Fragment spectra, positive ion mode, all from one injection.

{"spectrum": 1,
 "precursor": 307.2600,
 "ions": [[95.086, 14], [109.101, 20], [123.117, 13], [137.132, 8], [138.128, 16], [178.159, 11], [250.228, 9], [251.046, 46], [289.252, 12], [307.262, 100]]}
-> Ion formula probably C20H35O2+. A better scan would help confirm this. Confidence 0.75. RT 18.0 min.
Assigned peaks: 95.086 = C7H11+ | 109.101 = C8H13+ (loss of C12H22O2) | 123.117 = C9H15+ (loss of C11H20O2) | 137.132 = C10H17+ (loss of C10H18O2) | 289.252 = C20H33O+ (loss of H2O) | 307.262 = precursor

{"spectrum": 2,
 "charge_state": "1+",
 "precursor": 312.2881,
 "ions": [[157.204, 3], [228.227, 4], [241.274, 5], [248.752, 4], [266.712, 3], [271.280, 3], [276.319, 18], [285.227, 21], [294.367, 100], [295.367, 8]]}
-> Ion formula probably C19H38NO2+. Some main peaks are unassigned, so the spectrum may be mixed. RT 21.1 min.

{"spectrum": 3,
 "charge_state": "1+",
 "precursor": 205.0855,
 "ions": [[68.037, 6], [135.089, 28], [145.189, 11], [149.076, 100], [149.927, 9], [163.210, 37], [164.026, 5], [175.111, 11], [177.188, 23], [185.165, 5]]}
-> The ion is C12H13O3+. A better scan would help confirm this. Some main peaks are unassigned, so the spectrum may be mixed. RT 22.0 min.

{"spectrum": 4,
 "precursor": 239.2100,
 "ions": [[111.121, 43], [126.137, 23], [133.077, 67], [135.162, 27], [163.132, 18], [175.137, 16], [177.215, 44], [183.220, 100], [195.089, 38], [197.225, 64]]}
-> The ion is C14H27N2O+. A better scan would help confirm this. Some main peaks are unassigned, so the spectrum may be mixed. RT 19.1 min.

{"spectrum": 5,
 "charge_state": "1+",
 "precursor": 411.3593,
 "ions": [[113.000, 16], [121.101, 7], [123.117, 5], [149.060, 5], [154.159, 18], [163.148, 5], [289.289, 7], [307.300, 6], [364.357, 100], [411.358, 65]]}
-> Small ions: 163.148 C12H19+, 154.159 C10H20N+, 121.101 C9H13+. RT 20.6 min.

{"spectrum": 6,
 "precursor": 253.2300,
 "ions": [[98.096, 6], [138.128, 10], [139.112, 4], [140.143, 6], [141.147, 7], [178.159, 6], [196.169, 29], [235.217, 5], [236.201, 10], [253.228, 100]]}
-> Unknown. RT 21.3 min.

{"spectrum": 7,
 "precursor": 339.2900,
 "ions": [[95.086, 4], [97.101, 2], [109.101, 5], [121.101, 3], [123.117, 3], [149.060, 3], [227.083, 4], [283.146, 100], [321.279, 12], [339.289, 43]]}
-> Ion formula probably C21H39O3+. Some main peaks are unassigned, so the spectrum may be mixed. RT 18.3 min.

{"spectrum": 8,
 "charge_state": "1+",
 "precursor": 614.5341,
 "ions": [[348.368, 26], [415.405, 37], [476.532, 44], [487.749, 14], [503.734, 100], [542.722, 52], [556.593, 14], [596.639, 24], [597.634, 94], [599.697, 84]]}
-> Reads as inorganic or metal-containing ion. A better scan would help confirm this. Confidence 0.71. RT 21.5 min.

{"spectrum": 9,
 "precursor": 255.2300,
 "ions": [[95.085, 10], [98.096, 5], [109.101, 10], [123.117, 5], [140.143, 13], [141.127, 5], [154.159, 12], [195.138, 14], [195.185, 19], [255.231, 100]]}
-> Ion C16H31O2+, likely [M+H]+ of C16H30O2; structure open. RT 19.0 min.

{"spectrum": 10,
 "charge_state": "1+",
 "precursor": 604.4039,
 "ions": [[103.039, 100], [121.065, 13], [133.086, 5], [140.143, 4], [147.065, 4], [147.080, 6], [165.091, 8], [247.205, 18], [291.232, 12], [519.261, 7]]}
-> [M+NH4]+ of C31H54O10; best candidate, uncertain: CCCCCCCCCc1ccc(OCCOCCOCCOCCOCCOCCOCCOCC(=O)O)cc1. Confidence 0.64. RT 19.1 min.
Assigned peaks: 103.039 = C4H7O3+ | 121.065 = C8H9O+ | 133.086 = C6H13O3+ | 147.065 = C6H11O4+ | 147.080 = C10H11O+ | 165.091 = C10H13O2+ | 247.205 = C17H27O+ | 291.232 = C19H31O2+
Candidates for C31H54O10 [M+NH4]+, with the chance of each: 64% CCCCCCCCCc1ccc(OCCOCCOCCOCCOCCOCCOCCOCC(=O)O)cc1 | 6% CCC(C)CCC(CC)c1ccc(OCCOCCOCCOCCOCCOCCOCCOCC(=O)O)cc1 | 30% other

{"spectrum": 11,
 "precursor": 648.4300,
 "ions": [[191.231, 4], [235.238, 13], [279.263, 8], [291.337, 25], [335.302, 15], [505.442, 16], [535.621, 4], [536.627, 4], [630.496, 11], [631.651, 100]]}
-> The ion is C33H62NO11+. A better scan would help confirm this. Some main peaks are unassigned, so the spectrum may be mixed. RT 18.7 min.

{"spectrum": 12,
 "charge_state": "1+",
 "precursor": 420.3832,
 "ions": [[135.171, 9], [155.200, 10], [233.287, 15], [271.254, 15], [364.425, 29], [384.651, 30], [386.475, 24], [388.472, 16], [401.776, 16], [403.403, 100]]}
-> Ion formula probably C27H50NO2+. A better scan would help confirm this. Some main peaks are unassigned, so the spectrum may be mixed. RT 21.2 min.

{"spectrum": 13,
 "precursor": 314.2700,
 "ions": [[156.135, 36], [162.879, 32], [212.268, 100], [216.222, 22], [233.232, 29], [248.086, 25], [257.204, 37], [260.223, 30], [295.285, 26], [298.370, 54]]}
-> The ion is C18H36NO3+. A better scan would help confirm this. Some main peaks are unassigned, so the spectrum may be mixed. RT 18.7 min.

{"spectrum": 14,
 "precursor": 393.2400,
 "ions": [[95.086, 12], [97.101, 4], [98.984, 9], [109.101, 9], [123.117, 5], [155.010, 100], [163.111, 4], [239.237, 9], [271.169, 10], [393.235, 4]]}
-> Ion formula probably C19H38O6P+. Confidence 0.86. RT 18.6 min.
Assigned peaks: 95.086 = C7H11+ | 98.984 = H4O4P+ | 109.101 = C8H13+ | 123.117 = C9H15+ | 155.010 = C3H8O5P+ | 239.237 = C16H31O+ (loss of C3H7O5P)
Candidates for C19H37O6P [M+H]+, with the chance of each: 44% CPA(16:0/0:0), CCCCCCCCCCCCCCCC(=O)OCC1COP(=O)(O)O1 | 56% other

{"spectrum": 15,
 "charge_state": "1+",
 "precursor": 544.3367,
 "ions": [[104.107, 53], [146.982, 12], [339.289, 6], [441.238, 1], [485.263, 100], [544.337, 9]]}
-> Probably LPC 20:4, C28H50NO7P, as [M+H]+. Confidence 0.87. RT 20.7 min.
Assigned peaks: 104.107 = C5H14NO+ | 339.289 = C21H39O3+ | 485.263 = C25H42O7P+ (loss of C3H9N) | 544.337 = precursor

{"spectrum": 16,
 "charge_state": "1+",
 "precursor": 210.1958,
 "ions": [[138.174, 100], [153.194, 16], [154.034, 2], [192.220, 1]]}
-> The ion is C12H24N3+. A better scan would help confirm this. Some main peaks are unassigned, so the spectrum may be mixed. RT 23.7 min.

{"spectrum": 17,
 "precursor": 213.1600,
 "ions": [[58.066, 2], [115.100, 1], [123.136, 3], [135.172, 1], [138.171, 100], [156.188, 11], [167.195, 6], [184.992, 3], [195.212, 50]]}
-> The ion is C11H21N2O2+. A better scan would help confirm this. Some main peaks are unassigned, so the spectrum may be mixed. RT 18.6 min.

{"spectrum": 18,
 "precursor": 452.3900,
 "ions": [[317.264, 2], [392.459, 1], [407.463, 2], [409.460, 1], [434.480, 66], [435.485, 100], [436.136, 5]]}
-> Ion formula probably C24H54NO6+. A better scan would help confirm this. Some main peaks are unassigned, so the spectrum may be mixed. RT 24.9 min.

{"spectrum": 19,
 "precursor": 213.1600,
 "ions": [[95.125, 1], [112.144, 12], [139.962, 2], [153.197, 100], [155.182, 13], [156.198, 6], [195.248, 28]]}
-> The ion is C11H21N2O2+. A better scan would help confirm this. Some main peaks are unassigned, so the spectrum may be mixed. RT 19.8 min.

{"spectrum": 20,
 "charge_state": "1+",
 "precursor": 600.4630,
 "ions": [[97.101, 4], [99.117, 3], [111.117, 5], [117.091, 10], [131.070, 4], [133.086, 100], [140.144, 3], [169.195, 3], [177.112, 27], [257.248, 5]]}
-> Likely Polidocanol, CCCCCCCCCCCCOCCOCCOCCOCCOCCOCCOCCOCCOCCO or a close isomer (C30H62O10, [M+NH4]+). Class: Organooxygen compounds. A better scan would help confirm this. Confidence 0.72. RT 18.7 min.
Assigned peaks: 97.101 = C7H13+ | 111.117 = C8H15+ | 117.091 = C6H13O2+ | 133.086 = C6H13O3+ | 177.112 = C8H17O4+ | 257.248 = C16H33O2+
Candidates for C30H62O10 [M+NH4]+, with the chance of each: 72% Polidocanol, CCCCCCCCCCCCOCCOCCOCCOCCOCCOCCOCCOCCOCCO | 28% other

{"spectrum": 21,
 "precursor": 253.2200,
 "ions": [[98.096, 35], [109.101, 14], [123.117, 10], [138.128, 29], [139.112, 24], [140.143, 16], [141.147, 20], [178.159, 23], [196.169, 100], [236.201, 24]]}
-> Unknown. RT 18.9 min.

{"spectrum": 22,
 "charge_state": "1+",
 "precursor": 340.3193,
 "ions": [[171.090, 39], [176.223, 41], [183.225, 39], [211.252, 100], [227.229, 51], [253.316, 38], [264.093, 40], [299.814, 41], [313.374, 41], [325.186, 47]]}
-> Ion formula probably C21H42NO2+. A better scan would help confirm this. Some main peaks are unassigned, so the spectrum may be mixed. RT 22.3 min.

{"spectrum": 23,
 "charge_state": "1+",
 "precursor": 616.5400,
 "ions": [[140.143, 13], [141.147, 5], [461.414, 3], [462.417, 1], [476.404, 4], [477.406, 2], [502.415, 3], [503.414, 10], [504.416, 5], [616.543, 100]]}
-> Reads as inorganic or metal-containing ion. A better scan would help confirm this. Confidence 0.78. RT 21.0 min.

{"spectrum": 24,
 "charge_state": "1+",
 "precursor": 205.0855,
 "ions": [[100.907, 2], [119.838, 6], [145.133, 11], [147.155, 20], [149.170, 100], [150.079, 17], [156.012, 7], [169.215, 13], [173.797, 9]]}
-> The ion is C12H13O3+. A better scan would help confirm this. Some main peaks are unassigned, so the spectrum may be mixed. RT 25.5 min.

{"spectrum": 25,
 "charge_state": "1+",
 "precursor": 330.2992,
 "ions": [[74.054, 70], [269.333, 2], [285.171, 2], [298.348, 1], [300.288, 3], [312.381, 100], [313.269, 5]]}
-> Ion formula probably C19H40NO3+. Some main peaks are unassigned, so the spectrum may be mixed. RT 23.2 min.

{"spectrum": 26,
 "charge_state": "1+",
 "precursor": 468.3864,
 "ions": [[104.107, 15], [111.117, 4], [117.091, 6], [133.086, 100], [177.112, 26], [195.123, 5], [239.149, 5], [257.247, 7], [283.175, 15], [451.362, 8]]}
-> Ion C24H54NO7+, likely [M+NH4]+ of C24H50O7; structure open. Class: Organooxygen compounds. A better scan would help confirm this. Confidence 0.89. RT 19.7 min.
Assigned peaks: 111.117 = C8H15+ | 117.091 = C6H13O2+ | 195.123 = C8H19O5+ | 239.149 = C10H23O6+ | 257.247 = C16H33O2+ | 283.175 = C12H27O7+ (loss of C12H27N) | 451.362 = C24H51O7+ (loss of NH3)
Candidates for C24H50O7 [M+NH4]+, with the chance of each: 44% Hexaethylene glycol monododecyl ether, CCCCCCCCCCCCOCCOCCOCCOCCOCCOCCO | 56% other

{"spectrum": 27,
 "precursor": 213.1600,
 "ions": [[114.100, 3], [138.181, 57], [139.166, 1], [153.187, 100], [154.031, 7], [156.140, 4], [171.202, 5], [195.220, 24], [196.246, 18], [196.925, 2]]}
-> The ion is C11H21N2O2+. A better scan would help confirm this. Some main peaks are unassigned, so the spectrum may be mixed. RT 21.7 min.

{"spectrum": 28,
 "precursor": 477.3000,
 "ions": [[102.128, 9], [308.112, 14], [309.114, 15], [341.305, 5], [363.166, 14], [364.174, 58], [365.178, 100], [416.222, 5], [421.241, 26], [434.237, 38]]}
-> Losses from the precursor: C4H8 to 421.241. Small ions: 102.128 C6H16N+. RT 20.3 min.

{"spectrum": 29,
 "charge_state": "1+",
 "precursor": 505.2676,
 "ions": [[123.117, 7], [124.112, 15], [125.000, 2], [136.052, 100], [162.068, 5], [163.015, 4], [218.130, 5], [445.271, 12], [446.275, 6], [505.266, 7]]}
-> Small ions: 124.112 C8H14N+, 123.117 C9H15+. RT 20.6 min.

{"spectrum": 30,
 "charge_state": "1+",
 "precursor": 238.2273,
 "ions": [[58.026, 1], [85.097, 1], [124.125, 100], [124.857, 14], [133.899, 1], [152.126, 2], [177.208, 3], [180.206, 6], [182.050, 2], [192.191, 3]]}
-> Tentative formulas, best first: C14H28N3+ (score 0.09, explains 39%). RT 20.1 min.

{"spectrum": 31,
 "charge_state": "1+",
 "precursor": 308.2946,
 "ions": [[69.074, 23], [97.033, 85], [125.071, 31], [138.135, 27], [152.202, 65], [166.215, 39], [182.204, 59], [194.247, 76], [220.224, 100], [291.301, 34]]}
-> Ion formula probably C20H38NO+. A better scan would help confirm this. RT 25.4 min.

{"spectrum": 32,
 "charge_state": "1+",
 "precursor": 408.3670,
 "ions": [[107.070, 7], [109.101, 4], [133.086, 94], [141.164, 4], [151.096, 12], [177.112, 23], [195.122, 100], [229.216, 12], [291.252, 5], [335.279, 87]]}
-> Ion C22H50NO5+, likely [M+NH4]+ of C22H46O5; structure open. Class: Organooxygen compounds. Confidence 0.88. RT 23.5 min.
Assigned peaks: 107.070 = C4H11O3+ | 151.096 = C6H15O4+ | 195.122 = C8H19O5+ | 291.252 = C16H35O4+ (loss of C6H15NO) | 335.279 = C18H39O5+ (loss of C4H11N)
Candidates for C22H46O5 [M+NH4]+, with the chance of each: 47% 2-[2-[2-(2-tetradecoxyethoxy)ethoxy]ethoxy]ethanol, CCCCCCCCCCCCCCOCCOCCOCCOCCO | 3% CCCCCCCCCCC(C)CCOCCOCCOCCOCCO (in silico) | 50% other

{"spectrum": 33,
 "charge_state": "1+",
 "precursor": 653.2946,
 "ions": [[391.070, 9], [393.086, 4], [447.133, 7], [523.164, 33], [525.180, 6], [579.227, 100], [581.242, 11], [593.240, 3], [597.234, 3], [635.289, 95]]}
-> Tentative formulas, best first: C40H42N2NaO5+ (score 0.27, explains 100%). Losses from the precursor: H2O to 635.289. RT 18.6 min.

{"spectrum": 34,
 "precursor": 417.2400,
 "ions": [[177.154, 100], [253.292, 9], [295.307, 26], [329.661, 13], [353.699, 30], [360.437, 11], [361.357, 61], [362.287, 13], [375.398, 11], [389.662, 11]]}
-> The ion is C19H39NaO6P+. A better scan would help confirm this. RT 22.5 min.

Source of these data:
Species: Homo sapiens
MS platform: LTQ Orbitrap Velos
This injection: material: primary human airway epithelial cells; method: lipidomics LC-MS/MS positive mode, HSS T3 column, LTQ Orbitrap Velos; treatment: mock infection; time: 48 h
Project: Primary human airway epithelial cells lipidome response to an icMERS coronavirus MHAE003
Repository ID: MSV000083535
